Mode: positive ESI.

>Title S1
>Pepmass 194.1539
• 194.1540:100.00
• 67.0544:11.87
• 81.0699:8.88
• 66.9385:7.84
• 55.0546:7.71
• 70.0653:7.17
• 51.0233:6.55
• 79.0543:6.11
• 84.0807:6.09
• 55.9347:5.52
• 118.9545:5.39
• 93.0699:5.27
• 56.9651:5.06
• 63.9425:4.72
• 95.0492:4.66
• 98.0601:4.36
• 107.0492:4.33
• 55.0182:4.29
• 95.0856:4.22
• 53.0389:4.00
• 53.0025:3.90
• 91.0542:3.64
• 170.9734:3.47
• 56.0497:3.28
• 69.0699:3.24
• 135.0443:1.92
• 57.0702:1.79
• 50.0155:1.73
Tentative composition C12H20NO+. It comes off at 8 s.
Peak assignments: m/z 194.1540 C12H20NO+ (precursor); m/z 107.0492 C7H7O+; m/z 98.0601 C5H8NO+; m/z 95.0856 C7H11+; m/z 95.0492 C6H7O+; m/z 93.0699 C7H9+; m/z 91.0542 C7H7+; m/z 84.0807 C5H10N+; m/z 81.0699 C6H9+; m/z 79.0543 C6H7+; m/z 70.0653 C4H8N+; m/z 69.0699 C5H9+; m/z 67.0544 C5H7+; m/z 57.0702 C4H9+; m/z 56.0497 C3H6N+; m/z 55.0546 C4H7+; m/z 55.0182 C3H3O+; m/z 53.0389 C4H5+; m/z 53.0025 C3HO+; m/z 51.0233 C4H3+; m/z 50.0155 C4H2+•

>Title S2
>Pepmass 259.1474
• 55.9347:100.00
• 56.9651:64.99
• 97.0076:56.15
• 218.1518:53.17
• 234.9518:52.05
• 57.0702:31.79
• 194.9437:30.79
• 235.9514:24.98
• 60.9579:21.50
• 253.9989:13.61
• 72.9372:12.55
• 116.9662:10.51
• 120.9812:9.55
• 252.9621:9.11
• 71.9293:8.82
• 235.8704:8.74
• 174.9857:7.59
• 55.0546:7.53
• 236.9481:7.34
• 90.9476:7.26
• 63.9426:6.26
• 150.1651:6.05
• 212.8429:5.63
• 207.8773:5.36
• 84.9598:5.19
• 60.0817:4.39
Small ions: 57.0702 C4H9+, 55.0546 C4H7+. Formula: undetermined. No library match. It comes off at 17 s.

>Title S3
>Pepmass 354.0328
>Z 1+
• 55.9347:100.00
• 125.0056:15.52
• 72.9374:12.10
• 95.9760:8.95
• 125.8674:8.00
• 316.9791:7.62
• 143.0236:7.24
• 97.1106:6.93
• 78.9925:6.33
Likely inorganic or metal-containing ion. It comes off at 44 s.

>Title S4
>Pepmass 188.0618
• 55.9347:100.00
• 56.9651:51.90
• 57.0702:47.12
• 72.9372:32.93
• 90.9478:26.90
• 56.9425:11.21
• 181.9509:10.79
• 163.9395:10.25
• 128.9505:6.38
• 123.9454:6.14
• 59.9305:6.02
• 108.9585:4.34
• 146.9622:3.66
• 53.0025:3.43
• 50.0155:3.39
Likely inorganic or metal-containing ion. It comes off at 54 s.

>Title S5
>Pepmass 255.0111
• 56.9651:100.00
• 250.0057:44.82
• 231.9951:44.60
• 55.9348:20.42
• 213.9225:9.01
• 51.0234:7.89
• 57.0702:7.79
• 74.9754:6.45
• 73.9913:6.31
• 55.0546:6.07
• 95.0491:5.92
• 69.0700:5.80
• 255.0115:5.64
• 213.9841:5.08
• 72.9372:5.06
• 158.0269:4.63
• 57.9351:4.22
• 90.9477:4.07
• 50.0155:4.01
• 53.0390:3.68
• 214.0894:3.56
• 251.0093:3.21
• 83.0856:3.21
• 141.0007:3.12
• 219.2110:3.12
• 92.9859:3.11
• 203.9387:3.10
Small ions: 51.0234 C4H3+. Formula: undetermined. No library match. It comes off at 57 s.

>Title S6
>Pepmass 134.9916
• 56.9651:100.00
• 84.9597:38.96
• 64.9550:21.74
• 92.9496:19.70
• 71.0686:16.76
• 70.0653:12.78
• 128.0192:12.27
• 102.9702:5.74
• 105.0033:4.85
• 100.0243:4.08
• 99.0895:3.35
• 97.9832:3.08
Likely inorganic or metal-containing ion. It comes off at 66 s.

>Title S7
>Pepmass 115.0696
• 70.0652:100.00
Tentative composition C4H8N3O+. What was isolated is the M+1 isotope of that ion. It comes off at 77 s.

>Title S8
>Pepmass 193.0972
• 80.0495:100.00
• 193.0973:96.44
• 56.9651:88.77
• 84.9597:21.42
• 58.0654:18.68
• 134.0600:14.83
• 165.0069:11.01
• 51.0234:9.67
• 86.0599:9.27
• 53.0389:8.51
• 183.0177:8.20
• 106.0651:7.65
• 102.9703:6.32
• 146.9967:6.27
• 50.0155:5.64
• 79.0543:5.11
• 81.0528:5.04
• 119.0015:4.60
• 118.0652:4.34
Likely 3-Hydroxycotinine, CN1C(=O)C(O)CC1c1cccnc1 (C10H12N2O2, [M+H]+). Likely class: Pyridines and derivatives. It comes off at 88 s.
Peak assignments: m/z 193.0973 C10H13N2O2+ (precursor); m/z 134.0600 C8H8NO+; m/z 118.0652 C8H8N+; m/z 106.0651 C7H8N+; m/z 86.0599 C4H8NO+; m/z 80.0495 C5H6N+; m/z 79.0543 C6H7+; m/z 58.0654 C3H8N+; m/z 53.0389 C4H5+; m/z 51.0234 C4H3+
Candidates for C10H12N2O2 [M+H]+, with the chance of each: 0.85 3-Hydroxycotinine, CN1C(=O)C(O)CC1c1cccnc1; 0.15 none of these

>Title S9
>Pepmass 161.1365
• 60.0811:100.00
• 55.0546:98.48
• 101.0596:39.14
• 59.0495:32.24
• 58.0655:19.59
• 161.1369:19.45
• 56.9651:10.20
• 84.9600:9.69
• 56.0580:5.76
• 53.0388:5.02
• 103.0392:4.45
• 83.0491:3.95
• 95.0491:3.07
Ion formula C8H18NO2+; adduct and structure open. What was isolated is the M+1 isotope of that ion. It comes off at 90 s.

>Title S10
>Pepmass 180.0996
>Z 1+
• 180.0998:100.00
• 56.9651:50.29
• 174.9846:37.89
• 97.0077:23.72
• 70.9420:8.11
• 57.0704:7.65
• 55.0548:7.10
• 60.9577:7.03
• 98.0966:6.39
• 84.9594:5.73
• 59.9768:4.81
Ion formula C8H15NNaO2+; adduct and structure open. Another ion of the same compound would help confirm this. Some main peaks are unassigned, so the spectrum may be mixed. It comes off at 95 s.

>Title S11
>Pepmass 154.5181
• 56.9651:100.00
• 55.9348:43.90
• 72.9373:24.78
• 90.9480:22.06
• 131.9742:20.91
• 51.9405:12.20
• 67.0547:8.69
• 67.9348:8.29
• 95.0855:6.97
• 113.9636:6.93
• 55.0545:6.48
Likely inorganic or metal-containing ion. It comes off at 99 s.

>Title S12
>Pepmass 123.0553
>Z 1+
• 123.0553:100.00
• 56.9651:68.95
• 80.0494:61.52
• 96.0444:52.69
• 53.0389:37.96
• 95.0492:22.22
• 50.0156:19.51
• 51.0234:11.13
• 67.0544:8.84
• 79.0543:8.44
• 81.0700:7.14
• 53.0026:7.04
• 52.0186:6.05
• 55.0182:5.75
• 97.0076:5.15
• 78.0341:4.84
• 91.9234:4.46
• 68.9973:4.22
[M+H]+ of C6H6N2O: Nicotinamide, NC(=O)c1cccnc1. Likely class: Pyridines and derivatives. It comes off at 100 s.
Peak assignments: m/z 123.0553 C6H7N2O+ (precursor); m/z 96.0444 C5H6NO+; m/z 80.0494 C5H6N+; m/z 78.0341 C5H4N+; m/z 67.0544 C5H7+; m/z 55.0182 C3H3O+; m/z 53.0389 C4H5+; m/z 53.0026 C3HO+; m/z 51.0234 C4H3+; m/z 50.0156 C4H2+•
Candidates for C6H6N2O [M+H]+, with the chance of each: 0.93 Nicotinamide, NC(=O)c1cccnc1; 0.07 none of these

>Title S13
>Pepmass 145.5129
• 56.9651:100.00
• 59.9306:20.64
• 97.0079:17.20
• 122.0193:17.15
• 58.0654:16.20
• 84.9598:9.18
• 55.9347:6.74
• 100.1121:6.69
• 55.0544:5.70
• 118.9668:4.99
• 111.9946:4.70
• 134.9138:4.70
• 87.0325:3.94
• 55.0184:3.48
Formula: undetermined. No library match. It comes off at 100 s.

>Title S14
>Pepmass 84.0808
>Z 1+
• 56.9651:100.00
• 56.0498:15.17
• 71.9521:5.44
Ion formula C5H10N+; adduct and structure open. This scan alone may not settle the call. Some main peaks are unassigned, so the spectrum may be mixed. It comes off at 101 s.

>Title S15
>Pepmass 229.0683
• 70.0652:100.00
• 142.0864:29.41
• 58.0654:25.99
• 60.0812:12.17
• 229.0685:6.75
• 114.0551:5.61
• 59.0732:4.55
Small ions: 70.0652 C4H8N+, 58.0654 C3H8N+. Commonly read as 70.0652 (proline immonium), though other structures fit. Formula: undetermined. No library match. It comes off at 104 s.

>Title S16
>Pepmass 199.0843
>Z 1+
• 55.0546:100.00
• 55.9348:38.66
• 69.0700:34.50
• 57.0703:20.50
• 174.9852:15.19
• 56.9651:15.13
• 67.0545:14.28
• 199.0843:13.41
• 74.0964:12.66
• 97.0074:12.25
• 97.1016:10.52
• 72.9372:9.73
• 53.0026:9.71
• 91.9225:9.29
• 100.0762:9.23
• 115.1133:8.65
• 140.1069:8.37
Likely cotinine, CN1C(=O)CCC1c1cccnc1 (C10H12N2O, [M+Na]+). Likely class: Pyridines and derivatives. Another ion of the same compound would help confirm this. It comes off at 110 s.
Peak assignments: m/z 199.0843 C10H12N2NaO+ (precursor); m/z 100.0762 C5H10NO+; m/z 69.0700 C5H9+; m/z 67.0545 C5H7+; m/z 57.0703 C4H9+; m/z 55.0546 C4H7+; m/z 53.0026 C3HO+

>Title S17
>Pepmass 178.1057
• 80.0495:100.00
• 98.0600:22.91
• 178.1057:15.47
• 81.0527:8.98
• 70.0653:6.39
Likely cotinine, CN1C(=O)CCC1c1cccnc1 (C10H12N2O, [M+H]+). Likely class: Pyridines and derivatives. What was isolated is the M+1 isotope of that ion. It comes off at 110 s.

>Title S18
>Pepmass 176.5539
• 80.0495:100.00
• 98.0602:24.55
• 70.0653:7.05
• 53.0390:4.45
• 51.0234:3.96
Formula: undetermined. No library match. It comes off at 111 s.

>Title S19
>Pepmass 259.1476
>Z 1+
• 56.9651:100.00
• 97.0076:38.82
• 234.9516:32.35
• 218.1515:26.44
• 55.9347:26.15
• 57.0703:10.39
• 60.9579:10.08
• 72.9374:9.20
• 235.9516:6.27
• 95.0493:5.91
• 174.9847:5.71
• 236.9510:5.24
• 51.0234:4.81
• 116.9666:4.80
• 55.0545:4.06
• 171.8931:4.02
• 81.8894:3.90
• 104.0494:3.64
Small ions: 95.0493 C6H7O+, 57.0703 C4H9+. Formula: undetermined. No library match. It comes off at 119 s.

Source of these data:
Sample origin: Homo sapiens
Mass spectrometer: Q Exactive
Study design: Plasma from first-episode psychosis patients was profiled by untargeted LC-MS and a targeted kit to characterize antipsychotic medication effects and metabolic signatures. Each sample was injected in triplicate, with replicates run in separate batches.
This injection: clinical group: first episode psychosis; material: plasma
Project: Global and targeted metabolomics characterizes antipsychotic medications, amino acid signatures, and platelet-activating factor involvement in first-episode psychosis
